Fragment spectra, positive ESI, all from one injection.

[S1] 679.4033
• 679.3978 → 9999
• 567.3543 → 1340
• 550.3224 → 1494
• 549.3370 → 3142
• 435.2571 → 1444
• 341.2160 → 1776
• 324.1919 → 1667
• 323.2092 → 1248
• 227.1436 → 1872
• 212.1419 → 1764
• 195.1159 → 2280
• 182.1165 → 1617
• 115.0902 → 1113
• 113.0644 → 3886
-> Not annotated. Eluted at 2.7 min.

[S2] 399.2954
• 334.1353 → 635
• 297.0732 → 666
• 216.1805 → 2097
• 215.1778 → 9999 <C11H23N2O2+>
• 213.1227 → 1942
• 197.1595 → 1091
• 185.1313 → 1207
• 170.0611 → 782 <C11H8NO+>
• 163.1156 → 673
• 157.1367 → 1060
• 145.0706 → 658
• 133.1068 → 643
• 130.0730 → 906
• 118.1278 → 1332
-> Tentative composition C20H39N4O4+. Eluted at 3.1 min.

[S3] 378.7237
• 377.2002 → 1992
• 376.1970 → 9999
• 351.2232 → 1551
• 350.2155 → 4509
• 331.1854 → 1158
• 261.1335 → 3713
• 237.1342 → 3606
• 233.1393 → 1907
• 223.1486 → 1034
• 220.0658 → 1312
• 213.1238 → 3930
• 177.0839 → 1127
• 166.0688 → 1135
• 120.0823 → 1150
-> Small ions: 120.0823 C8H10N+. Eluted at 2.9 min.

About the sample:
Source: Trachymyrmex septentrionalis fungus garden with Trichoderma
Instrument: impact
Run details: treatment: Trichoderma sp. JKS1921; material: fungus garden; extract: dichloromethane-methanol 2:1
Project: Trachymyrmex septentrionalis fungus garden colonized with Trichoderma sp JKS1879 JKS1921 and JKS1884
